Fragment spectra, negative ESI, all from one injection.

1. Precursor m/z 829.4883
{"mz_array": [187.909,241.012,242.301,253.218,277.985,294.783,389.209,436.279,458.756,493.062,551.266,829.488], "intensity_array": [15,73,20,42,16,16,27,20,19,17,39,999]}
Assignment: Likely formula C43H75O13P ([M-H]-, ion C43H74O13P-). Retention 9.9 min. CE 21.5.

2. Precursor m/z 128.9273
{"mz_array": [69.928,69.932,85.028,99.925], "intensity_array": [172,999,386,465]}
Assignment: Likely inorganic or metal-containing ion. The spectrum may be mixed. Retention 10.0 min. CE 21.5.

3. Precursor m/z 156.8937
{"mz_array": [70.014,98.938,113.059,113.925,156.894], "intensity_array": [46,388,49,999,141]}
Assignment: Likely inorganic or metal-containing ion. The spectrum may be mixed. Retention 10.0 min. CE 21.5.

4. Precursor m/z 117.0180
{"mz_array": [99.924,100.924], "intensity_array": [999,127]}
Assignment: Likely inorganic or metal-containing ion. A better scan would help confirm this. The spectrum may be mixed. Retention 9.9 min. CE 21.5.

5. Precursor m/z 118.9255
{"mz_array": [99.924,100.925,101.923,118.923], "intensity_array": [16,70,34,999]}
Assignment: Likely inorganic or metal-containing ion. Retention 9.9 min. CE 21.5.

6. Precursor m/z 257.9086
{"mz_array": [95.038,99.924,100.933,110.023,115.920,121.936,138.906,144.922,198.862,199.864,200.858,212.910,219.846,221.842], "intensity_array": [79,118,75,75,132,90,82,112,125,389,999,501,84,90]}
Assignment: Likely inorganic or metal-containing ion. Retention 10.0 min. CE 21.5.

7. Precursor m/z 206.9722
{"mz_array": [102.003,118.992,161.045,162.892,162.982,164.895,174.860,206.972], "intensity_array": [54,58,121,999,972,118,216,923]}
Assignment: Likely inorganic or metal-containing ion. The spectrum may be mixed. Retention 10.0 min. CE 21.5.

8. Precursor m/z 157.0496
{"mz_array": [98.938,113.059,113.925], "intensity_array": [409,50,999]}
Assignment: Likely inorganic or metal-containing ion. The spectrum may be mixed. Retention 10.0 min. CE 21.5.

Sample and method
Organism or sample type: Solanum lycopersicum
Mass spectrometer: Thermo Q Exactive Plus Orbitrap
Method: C30 reversed phase, negative mode
Treatment: hypoxia (48 h waterlogging)
Strain: Moneymaker
Material: roots
Extract: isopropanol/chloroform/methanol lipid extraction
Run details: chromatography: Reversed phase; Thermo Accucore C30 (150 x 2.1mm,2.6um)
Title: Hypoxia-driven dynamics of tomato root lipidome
